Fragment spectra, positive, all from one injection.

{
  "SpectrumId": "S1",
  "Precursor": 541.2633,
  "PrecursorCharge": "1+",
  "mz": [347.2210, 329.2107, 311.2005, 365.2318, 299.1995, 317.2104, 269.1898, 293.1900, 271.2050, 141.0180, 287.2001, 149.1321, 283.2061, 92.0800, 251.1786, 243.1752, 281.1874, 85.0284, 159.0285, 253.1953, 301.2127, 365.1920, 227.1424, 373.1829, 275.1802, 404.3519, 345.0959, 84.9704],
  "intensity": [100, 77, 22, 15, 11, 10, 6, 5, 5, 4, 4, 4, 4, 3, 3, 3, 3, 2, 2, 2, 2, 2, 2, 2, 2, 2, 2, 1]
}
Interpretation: [M+H]+ of C27H40O11; a weak lead is CC12CCC(OC3OC(C(=O)O)C(O)C(O)C3O)CC1CCC1C2C(=O)CC2(C)C1CCC2(O)C(=O)CO or something close to it. Class: Steroids and steroid derivatives. (p = 0.51). Retention time: 11.7 min.
Peak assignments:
  141.0180: C6H5O4+
  269.1898: C19H25O+
  271.2050: C19H27O+
  287.2001: C19H27O2+
  293.1900: C21H25O+
  299.1995: C20H27O2+
  311.2005: C21H27O2+
  317.2104: C20H29O3+
  329.2107: C21H29O3+
  347.2210: C21H31O4+
  365.2318: C21H33O5+
Structure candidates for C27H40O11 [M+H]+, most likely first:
  CC12CCC(OC3OC(C(=O)O)C(O)C(O)C3O)CC1CCC1C2C(=O)CC2(C)C1CCC2(O)C(=O)CO, p=0.33
  CC12CCC(O)CC1CCC1C2C(=O)CC2(C)C1CCC2(O)C(=O)COC1OC(C(=O)O)C(O)C(O)C1O, p=0.23
  not listed, p=0.44

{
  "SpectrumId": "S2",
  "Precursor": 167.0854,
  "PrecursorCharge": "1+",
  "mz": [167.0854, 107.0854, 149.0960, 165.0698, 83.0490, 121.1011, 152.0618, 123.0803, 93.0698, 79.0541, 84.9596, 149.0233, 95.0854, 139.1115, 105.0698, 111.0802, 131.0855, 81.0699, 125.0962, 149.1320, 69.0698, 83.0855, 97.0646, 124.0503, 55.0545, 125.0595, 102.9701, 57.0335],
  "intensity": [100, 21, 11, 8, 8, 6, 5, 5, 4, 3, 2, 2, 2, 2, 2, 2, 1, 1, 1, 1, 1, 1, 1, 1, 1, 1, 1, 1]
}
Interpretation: Best ion formula, uncertain: C13H11+. Retention time: 11.8 min.

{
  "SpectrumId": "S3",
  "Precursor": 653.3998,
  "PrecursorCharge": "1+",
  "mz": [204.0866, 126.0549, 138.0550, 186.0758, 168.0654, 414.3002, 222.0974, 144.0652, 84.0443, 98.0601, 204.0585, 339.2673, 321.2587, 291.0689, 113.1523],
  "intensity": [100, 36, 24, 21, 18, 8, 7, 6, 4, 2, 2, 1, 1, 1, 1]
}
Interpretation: [M+H]+ of C34H56N2O10; a weak lead is CC(=O)NC1C(OC2CCC3(C)C(C2)CC(O)C2C3CCC3(C)C(C(C)CCC(=O)NCC(=O)O)CCC23)OC(CO)C(O)C1O or something close to it. Class: Steroids and steroid derivatives. (p = 0.50). Retention time: 11.9 min.
Peak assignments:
  126.0549: C6H8NO2+
  138.0550: C7H8NO2+
  144.0652: C6H10NO3+
  168.0654: C8H10NO3+
  186.0758: C8H12NO4+
  204.0866: C8H14NO5+
  222.0974: C8H16NO6+
  414.3002: C26H40NO3+
Structure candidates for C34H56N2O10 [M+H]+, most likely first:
  CC(=O)NC1C(OC2CC3CC(O)CCC3(C)C3CCC4(C)C(C(C)CCC(=O)NCC(=O)O)CCC4C23)OC(CO)C(O)C1O, p=0.30
  CC(=O)NC1C(OC2CCC3(C)C(C2)CC(O)C2C3CCC3(C)C(C(C)CCC(=O)NCC(=O)O)CCC23)OC(CO)C(O)C1O, p=0.20
  not listed, p=0.50

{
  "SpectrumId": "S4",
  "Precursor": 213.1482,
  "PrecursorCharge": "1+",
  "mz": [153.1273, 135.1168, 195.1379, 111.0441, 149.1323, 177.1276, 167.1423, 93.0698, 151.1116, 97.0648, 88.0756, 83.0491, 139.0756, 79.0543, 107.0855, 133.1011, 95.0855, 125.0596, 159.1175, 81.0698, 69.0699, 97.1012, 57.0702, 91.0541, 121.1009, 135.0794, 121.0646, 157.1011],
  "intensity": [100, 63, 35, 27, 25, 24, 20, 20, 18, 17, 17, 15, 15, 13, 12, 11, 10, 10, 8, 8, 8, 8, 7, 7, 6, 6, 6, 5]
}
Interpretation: Likely Dihydrojasmonic Acid, CCCCCC1C(=O)CCC1CC(=O)O (C12H20O3, [M+H]+). (p = 0.80). Retention time: 11.9 min.
Peak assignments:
  57.0702: C4H9+ from *CCCC
  69.0699: C5H9+
  79.0543: C6H7+
  81.0698: C6H9+
  83.0491: C5H7O+
  91.0541: C7H7+
  93.0698: C7H9+
  95.0855: C7H11+
  97.0648: C6H9O+
  97.1012: C7H13+
  107.0855: C8H11+
  111.0441: C6H7O2+
  121.1009: C9H13+ (C3H8O3 lost)
  125.0596: C7H9O2+ (C5H12O lost)
  133.1011: C10H13+ (C2H8O3 lost)
  135.0794: C9H11O+ (C3H10O2 lost)
  135.1168: C10H15+ (C2H6O3 lost)
  139.0756: C8H11O2+ (C4H10O lost)
  149.1323: C11H17+ (CH2O2 + H2O lost)
  151.1116: C10H15O+ (C2H6O2 lost)
  153.1273: C10H17O+ from *C1CCC(=O)C1CCCCC
  159.1175: C12H15+ (3 H2O lost)
  167.1423: C11H19O+ (CH2O2 lost)
  177.1276: C12H17O+ (2 H2O lost)
  195.1379: C12H19O2+ (H2O lost)
Structure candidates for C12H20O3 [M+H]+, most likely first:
  Dihydrojasmonic Acid, CCCCCC1C(=O)CCC1CC(=O)O, p=0.80
  2-[(1R,5S)-2-oxo-5-pentylcyclopentyl]acetic acid, CCCCCC1CCC(=O)C1CC(=O)O, p=0.03
  not listed, p=0.17

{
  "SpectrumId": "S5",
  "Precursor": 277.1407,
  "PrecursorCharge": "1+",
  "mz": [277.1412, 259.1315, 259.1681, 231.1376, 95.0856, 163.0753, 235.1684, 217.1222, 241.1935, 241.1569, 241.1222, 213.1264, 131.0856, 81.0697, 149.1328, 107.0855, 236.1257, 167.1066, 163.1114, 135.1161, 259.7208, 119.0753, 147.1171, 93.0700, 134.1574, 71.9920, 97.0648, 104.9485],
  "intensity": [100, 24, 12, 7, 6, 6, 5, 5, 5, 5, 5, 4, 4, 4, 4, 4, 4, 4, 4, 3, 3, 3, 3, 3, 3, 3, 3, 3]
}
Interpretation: Best ion formula, uncertain: C14H22NaO4+. Retention time: 11.9 min.

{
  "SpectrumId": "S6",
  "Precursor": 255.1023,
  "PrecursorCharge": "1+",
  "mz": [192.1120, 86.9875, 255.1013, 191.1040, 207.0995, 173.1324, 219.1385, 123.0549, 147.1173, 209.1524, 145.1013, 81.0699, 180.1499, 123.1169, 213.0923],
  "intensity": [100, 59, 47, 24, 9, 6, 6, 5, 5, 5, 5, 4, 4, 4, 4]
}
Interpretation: Fragments with one fitting formula: 145.1013 C11H13+. Ranked ion formulas (unconfirmed): C11H20NaO3S+ 0.16. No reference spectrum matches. Retention time: 11.9 min.

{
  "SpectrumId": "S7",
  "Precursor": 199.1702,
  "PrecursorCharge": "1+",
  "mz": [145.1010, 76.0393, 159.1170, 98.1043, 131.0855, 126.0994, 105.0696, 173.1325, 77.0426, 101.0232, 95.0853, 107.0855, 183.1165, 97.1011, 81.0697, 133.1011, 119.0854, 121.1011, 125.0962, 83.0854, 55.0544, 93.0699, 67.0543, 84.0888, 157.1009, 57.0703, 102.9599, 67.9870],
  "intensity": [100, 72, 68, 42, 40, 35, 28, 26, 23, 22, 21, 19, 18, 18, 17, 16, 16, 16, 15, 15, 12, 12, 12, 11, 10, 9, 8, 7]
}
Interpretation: Fragments with one fitting formula: 125.0962 C8H13O+, 97.1011 C7H13+, 95.0853 C7H11+, 83.0854 C6H11+, 81.0697 C6H9+, 67.0543 C5H7+, 57.0703 C4H9+, 55.0544 C4H7+. Formula: undetermined. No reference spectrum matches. Retention time: 11.9 min.

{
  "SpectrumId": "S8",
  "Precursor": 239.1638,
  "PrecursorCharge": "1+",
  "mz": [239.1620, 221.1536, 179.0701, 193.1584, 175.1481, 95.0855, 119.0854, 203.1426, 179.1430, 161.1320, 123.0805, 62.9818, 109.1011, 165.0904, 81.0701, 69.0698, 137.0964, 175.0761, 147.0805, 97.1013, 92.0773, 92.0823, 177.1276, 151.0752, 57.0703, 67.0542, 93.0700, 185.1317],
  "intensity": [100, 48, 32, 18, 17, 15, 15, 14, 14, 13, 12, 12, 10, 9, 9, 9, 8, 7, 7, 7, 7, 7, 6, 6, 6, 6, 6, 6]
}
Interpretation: Neutral losses: H2O to 221.1536, 2 H2O to 203.1426, CH2O2 to 193.1584, CH2O2 + H2O to 175.1481. Fragments with one fitting formula: 161.1320 C12H17+, 137.0964 C9H13O+, 123.0805 C8H11O+, 119.0854 C9H11+, 109.1011 C8H13+, 97.1013 C7H13+, 95.0855 C7H11+, 93.0700 C7H9+, 81.0701 C6H9+, 69.0698 C5H9+, 67.0542 C5H7+, 57.0703 C4H9+. Formula: undetermined. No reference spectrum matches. Retention time: 12.0 min.

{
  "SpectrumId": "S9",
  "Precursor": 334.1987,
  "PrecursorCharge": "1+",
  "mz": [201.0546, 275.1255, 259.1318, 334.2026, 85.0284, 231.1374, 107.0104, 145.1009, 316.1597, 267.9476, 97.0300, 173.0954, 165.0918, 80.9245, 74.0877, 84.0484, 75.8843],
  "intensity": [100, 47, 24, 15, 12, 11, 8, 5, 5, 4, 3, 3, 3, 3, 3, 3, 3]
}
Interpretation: Ion formula C17H29NNaO4+; adduct and structure open. Another ion of the same compound would help confirm this. Retention time: 12.0 min.

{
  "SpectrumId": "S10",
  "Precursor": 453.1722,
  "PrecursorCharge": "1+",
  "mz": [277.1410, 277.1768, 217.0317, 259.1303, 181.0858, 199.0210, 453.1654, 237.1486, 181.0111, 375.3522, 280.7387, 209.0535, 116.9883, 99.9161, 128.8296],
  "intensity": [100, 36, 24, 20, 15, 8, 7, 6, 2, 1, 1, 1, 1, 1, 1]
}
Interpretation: Neutral losses: C6H8O6 to 277.1410. Ranked ion formulas (unconfirmed): C20H30NaO10+ 0.25. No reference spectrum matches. Retention time: 12.1 min.

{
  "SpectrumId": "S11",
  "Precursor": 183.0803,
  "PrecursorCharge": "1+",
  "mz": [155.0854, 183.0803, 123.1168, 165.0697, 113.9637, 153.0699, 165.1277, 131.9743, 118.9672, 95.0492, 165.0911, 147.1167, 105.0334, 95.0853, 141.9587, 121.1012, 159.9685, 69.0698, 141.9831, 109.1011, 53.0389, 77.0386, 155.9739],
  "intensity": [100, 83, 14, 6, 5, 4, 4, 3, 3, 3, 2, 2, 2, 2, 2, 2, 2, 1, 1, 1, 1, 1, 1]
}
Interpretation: C13H11O+; most likely C13H10O as [M+H]+. No structure assigned. (p = 0.70). Retention time: 12.1 min.
Peak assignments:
  155.0854: C12H11+ (CO lost)
  165.0697: C13H9+ (H2O lost)
  183.0803: precursor

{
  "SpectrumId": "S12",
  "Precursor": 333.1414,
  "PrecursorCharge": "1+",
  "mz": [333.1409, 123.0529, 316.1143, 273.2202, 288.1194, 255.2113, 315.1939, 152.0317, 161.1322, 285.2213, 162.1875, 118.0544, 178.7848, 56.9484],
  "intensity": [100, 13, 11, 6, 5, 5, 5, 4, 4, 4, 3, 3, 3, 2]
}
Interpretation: Best ion formula, uncertain: C15H22N2NaO5+. Retention time: 12.1 min.

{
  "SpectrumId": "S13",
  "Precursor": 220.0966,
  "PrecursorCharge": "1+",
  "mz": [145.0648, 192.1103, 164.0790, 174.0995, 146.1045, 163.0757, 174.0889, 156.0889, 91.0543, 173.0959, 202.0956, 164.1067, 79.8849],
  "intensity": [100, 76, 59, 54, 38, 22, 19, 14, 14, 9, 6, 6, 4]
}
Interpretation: Neutral losses: C2H5NO2 to 145.0648, C5H7NO3 to 91.0543. Fragments with one fitting formula: 164.1067 C10H14NO+, 91.0543 C7H7+. Formula: undetermined. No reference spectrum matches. Retention time: 12.1 min.

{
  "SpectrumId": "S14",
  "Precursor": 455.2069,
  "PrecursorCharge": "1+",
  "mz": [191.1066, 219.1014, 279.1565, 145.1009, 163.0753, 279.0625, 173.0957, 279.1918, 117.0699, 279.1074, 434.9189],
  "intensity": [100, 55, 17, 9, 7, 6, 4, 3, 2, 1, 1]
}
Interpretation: Fragments with one fitting formula: 145.1009 C11H13+. Formula: undetermined. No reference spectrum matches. Retention time: 12.2 min.

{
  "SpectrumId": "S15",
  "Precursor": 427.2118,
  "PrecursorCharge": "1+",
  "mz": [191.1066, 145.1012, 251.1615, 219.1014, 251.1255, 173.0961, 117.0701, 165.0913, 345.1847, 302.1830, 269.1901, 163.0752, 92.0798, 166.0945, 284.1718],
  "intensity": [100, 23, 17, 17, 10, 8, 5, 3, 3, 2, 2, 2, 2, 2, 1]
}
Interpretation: Best ion formula, uncertain: C25H31O6+. (p = 0.65). Retention time: 12.2 min.
Peak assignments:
  117.0701: C9H9+
  145.1012: C11H13+
  173.0961: C12H13O+
  191.1066: C12H15O2+
  219.1014: C13H15O3+

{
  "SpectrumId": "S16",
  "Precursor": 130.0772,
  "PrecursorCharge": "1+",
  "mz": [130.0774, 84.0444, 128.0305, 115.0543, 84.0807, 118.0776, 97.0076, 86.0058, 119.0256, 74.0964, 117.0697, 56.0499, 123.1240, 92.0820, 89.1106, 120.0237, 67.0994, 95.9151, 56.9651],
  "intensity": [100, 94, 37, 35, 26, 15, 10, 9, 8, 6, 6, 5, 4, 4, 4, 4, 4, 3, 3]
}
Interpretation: Fragments with one fitting formula: 117.0697 C9H9+, 115.0543 C9H7+. Formula: undetermined. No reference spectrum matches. Retention time: 12.2 min.

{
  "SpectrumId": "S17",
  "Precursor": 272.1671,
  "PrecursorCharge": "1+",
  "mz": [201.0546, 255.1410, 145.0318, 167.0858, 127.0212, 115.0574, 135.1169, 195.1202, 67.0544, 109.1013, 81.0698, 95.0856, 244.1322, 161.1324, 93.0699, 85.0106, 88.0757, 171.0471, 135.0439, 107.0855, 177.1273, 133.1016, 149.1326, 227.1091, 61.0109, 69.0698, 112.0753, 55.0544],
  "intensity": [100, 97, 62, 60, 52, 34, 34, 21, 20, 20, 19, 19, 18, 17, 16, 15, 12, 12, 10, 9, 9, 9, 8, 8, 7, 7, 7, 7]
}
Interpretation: Neutral losses: NH3 to 255.1410. Fragments with one fitting formula: 149.1326 C11H17+, 135.1169 C10H15+, 112.0753 C6H10NO+, 109.1013 C8H13+, 107.0855 C8H11+, 95.0856 C7H11+, 93.0699 C7H9+, 88.0757 C4H10NO+, 81.0698 C6H9+, 69.0698 C5H9+, 67.0544 C5H7+, 55.0544 C4H7+. Formula: undetermined. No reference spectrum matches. Retention time: 12.2 min.

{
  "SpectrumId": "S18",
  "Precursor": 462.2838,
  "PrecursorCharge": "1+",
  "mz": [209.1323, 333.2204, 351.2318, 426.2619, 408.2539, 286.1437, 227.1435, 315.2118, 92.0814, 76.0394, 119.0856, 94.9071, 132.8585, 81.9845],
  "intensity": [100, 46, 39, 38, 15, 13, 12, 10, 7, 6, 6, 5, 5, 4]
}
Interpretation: C26H40NO6+; most likely C26H39NO6 as [M+H]+. No structure assigned. Class: Steroids and steroid derivatives. (p = 0.76). Retention time: 12.2 min.
Peak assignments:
  76.0394: C2H6NO2+
  119.0856: C9H11+
  209.1323: C16H17+
  227.1435: C16H19O+
  286.1437: C17H20NO3+
  333.2204: C24H29O+
  351.2318: C24H31O2+
  408.2539: C26H34NO3+ (3 H2O lost)
Structure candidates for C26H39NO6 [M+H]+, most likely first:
  CC(CCC(=O)NCC(=O)O)C1CCC2C3C(O)CC4=CC(=O)CCC4(C)C3CC(O)C12C (in silico), p=0.10
  not listed, p=0.90

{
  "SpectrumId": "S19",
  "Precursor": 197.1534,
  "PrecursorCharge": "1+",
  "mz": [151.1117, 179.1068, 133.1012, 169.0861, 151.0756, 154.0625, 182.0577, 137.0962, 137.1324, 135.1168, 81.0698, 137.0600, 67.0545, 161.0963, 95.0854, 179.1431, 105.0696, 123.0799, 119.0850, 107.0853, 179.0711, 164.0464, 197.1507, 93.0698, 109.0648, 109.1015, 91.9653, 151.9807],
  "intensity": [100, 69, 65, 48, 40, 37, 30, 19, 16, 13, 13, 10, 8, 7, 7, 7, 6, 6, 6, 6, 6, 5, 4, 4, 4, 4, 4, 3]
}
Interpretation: Ion formula C12H21O2+; adduct and structure open. Retention time: 12.3 min.

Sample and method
Organism: Homo sapiens
Sample metadata: material: urine; treatment: smokers; method: LC-MS/MS positive, data-dependent MS2 setting IE0
Dataset: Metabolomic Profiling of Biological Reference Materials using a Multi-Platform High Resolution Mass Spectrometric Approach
